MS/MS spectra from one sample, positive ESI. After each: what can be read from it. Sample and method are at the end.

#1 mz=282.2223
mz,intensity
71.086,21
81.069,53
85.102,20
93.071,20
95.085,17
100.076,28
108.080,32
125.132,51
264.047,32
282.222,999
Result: Small ions: 125.132 C9H17+, 108.080 C7H10N+, 95.085 C7H11+, 85.102 C6H13+, 81.069 C6H9+, 71.086 C5H11+. No confident formula. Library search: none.

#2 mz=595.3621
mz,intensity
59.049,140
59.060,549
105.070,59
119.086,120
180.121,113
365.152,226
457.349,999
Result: Small ions: 119.086 C9H11+, 105.070 C8H9+, 59.060 C2H7N2+, 59.049 C3H7O+. No confident formula. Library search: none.

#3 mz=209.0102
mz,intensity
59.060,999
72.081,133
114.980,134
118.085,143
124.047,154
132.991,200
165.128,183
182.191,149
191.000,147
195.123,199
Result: Mass differences fit H2O to 191.000. No confident formula. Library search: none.

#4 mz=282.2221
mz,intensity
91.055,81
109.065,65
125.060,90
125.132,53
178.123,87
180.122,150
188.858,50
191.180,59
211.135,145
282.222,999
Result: Small ions: 125.132 C9H17+, 91.055 C7H7+. No confident formula. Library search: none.

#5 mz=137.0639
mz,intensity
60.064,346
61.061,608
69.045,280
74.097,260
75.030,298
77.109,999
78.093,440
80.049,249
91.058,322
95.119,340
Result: Mass differences fit CH2O2 to 91.058. No confident formula. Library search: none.

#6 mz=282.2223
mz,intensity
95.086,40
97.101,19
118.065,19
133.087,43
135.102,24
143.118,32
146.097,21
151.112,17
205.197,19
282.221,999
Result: Small ions: 146.097 C10H12N+, 118.065 C8H8N+, 97.101 C7H13+, 95.086 C7H11+. No confident formula. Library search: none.

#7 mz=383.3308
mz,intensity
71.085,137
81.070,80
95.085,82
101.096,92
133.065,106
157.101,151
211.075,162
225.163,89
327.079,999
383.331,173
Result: Small ions: 157.101 C12H13+, 101.096 C6H13O+, 95.085 C7H11+, 81.070 C6H9+, 71.085 C5H11+. No confident formula. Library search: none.

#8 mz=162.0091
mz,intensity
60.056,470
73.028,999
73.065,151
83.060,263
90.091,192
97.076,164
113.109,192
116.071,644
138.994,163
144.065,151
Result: No confident formula. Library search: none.

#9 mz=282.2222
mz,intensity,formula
55.054,37,C4H7+
56.013,26,
69.070,50,C5H9+
71.085,29,C5H11+
121.101,67,C9H13+
142.958,24,
203.857,33,
211.136,41,C15H17N+•
246.205,25,
282.222,999,C20H28N+ precursor
Result: Ion formula probably C20H28N+.

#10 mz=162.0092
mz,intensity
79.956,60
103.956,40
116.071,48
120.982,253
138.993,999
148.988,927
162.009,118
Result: Likely iron adduct ion: FeC3H10N2O2+.

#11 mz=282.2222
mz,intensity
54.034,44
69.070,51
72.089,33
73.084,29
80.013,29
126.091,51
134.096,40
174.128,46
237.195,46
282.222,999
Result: Small ions: 174.128 C12H16N+, 134.096 C9H12N+, 80.013 C4H2NO+, 69.070 C5H9+, 54.034 C3H4N+. No confident formula. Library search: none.

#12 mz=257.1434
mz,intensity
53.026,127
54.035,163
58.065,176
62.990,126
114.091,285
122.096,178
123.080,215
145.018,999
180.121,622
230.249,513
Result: Small ions: 122.096 C8H12N+, 114.091 C6H12NO+, 58.065 C3H8N+, 54.035 C3H4N+. No confident formula. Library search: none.

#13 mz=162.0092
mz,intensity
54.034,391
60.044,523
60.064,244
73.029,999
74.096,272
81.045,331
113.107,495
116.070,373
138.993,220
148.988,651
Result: No confident formula. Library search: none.

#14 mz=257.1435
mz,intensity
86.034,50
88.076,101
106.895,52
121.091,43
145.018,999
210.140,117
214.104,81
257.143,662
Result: Small ions: 88.076 C4H10NO+. Candidate ion formulas, none certain: C11H21N4OS+ (score 0.44, explains 59%). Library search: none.

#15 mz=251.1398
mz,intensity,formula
59.049,384,C3H7O+
94.065,764,C6H8N+
95.049,190,C6H7O+
96.081,877,C6H10N+
107.086,308,C8H11+
114.091,999,C6H12NO+
119.087,272,
159.116,208,C12H15+
231.040,182,
Result: Ion formula probably C13H19N2O3+.
Candidates for C13H18N2O3 [M+H]+, with the chance of each: Oc1ccc(C2N(O)C3CCCCC3N2O)cc1 (0.42) | none of these (0.58)

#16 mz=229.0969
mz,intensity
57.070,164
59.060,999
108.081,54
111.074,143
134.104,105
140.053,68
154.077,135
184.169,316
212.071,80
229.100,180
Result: Small ions: 108.081 C7H10N+, 59.060 C2H7N2+, 57.070 C4H9+. No confident formula. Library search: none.

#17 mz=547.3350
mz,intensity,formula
87.045,77,C4H7O2+
89.060,999,C4H9O2+ (*CCOCCO)
133.086,500,C6H13O3+ (*CCOCCOCCO)
292.264,82,
336.269,53,
Result: Likely dodecaethylene glycol, OCCOCCOCCOCCOCCOCCOCCOCCOCCOCCOCCOCCO (C24H50O13, [M+H]+). Class: Organooxygen compounds.
Candidates for C24H50O13 [M+H]+, with the chance of each: dodecaethylene glycol, OCCOCCOCCOCCOCCOCCOCCOCCOCCOCCOCCOCCO (0.83) | none of these (0.17)

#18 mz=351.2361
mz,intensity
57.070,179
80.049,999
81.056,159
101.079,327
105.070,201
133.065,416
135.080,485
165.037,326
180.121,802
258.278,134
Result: Small ions: 105.070 C8H9+, 80.049 C5H6N+, 57.070 C4H9+. No confident formula. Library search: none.

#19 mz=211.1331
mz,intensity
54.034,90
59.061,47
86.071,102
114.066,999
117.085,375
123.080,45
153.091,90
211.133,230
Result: Ion formula probably C12H19O3+. The call may need more than this one scan.

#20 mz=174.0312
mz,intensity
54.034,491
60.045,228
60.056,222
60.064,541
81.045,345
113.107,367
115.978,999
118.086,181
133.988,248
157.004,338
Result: Mass differences fit NH3 to 157.004. Small ions: 81.045 C4H5N2+, 60.045 C2H6NO+, 54.034 C3H4N+. No confident formula. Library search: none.

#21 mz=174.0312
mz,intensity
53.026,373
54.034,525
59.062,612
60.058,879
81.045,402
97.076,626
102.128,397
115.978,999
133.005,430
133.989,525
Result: Small ions: 54.034 C3H4N+. No confident formula. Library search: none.

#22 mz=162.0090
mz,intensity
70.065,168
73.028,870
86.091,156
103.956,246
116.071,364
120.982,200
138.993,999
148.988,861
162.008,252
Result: Likely iron adduct ion: FeC3H10N2O2+.

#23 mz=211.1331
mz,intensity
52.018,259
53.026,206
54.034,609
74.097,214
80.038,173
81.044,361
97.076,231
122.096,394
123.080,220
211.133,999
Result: Ion formula probably C12H19O3+. The call may need more than this one scan. Some main peaks are unassigned, so the spectrum may be mixed.

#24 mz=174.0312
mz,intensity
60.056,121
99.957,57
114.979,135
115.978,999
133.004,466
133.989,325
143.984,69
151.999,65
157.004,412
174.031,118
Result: Mass differences fit NH3 to 157.004. Candidate ion formulas, none certain: C3H9N3NaO2S+ (score 0.73, explains 67%). The first would be C3H9N3O2S as [M+Na]+. If C3H9N3NaO2S+: fragment formulas: 157.004 C3H6N2NaO2S+, 115.978 CH3NNaO2S+. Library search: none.

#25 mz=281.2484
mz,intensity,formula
57.034,98,C3H5O+
69.070,183,C5H9+
81.070,96,C6H9+
95.085,125,C7H11+
135.081,122,C9H11O+
151.075,105,
223.127,91,
223.145,129,
248.085,88,
281.247,999,C18H33O2+ precursor
Result: Ion formula probably C18H33O2+.
Candidates for C18H32O2 [M+H]+, with the chance of each: 1-oxacyclononadec-10-en-2-one, O=C1CCCCCCCC=CCCCCCCCCO1 (0.10) | none of these (0.90)

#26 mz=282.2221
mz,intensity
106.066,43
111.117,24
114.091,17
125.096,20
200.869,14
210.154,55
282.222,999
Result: Small ions: 111.117 C8H15+, 106.066 C7H8N+. No confident formula. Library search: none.

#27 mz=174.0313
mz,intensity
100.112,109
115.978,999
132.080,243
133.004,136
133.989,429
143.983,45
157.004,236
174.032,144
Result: Mass differences fit NH3 to 157.004. No confident formula. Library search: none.

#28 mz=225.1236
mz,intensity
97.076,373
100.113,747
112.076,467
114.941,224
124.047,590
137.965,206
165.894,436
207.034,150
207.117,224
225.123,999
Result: C11H17N2O3+; most likely C11H16N2O3 as [M+H]+. No structure assigned.

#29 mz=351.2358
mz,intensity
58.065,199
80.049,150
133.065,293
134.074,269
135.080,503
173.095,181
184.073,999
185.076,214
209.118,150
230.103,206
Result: Small ions: 80.049 C5H6N+, 58.065 C3H8N+. No confident formula. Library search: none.

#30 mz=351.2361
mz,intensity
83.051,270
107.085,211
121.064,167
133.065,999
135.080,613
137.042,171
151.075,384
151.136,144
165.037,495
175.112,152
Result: Small ions: 107.085 C8H11+. Candidate ion formulas, none certain: C21H35O2S+ (score 0.08, explains 71%). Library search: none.

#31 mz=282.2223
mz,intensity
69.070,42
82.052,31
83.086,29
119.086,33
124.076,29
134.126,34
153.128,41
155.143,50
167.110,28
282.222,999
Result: Ion formula probably C20H28N+. The call may need more than this one scan.

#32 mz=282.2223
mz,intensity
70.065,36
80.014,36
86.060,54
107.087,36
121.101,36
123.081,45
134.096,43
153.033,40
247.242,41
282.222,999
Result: Small ions: 134.096 C9H12N+, 121.101 C9H13+, 70.065 C4H8N+. No confident formula. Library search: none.

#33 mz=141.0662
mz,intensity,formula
52.018,201,C3H2N+
54.034,999,C3H4N+
60.044,324,C2H6NO+
60.064,456,
73.028,228,C3H5O2+
74.096,304,
80.037,162,C4H4N2+•
81.045,559,C4H5N2+
83.060,191,C4H7N2+
122.096,513,
Result: C6H9N2O2+; most likely C6H8N2O2 as [M+H]+. No structure assigned.

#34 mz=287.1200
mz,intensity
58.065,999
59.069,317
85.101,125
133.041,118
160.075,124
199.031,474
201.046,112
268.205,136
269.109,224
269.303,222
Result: Mass differences fit H2O to 269.109. Small ions: 85.101 C6H13+, 58.065 C3H8N+. No confident formula. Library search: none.
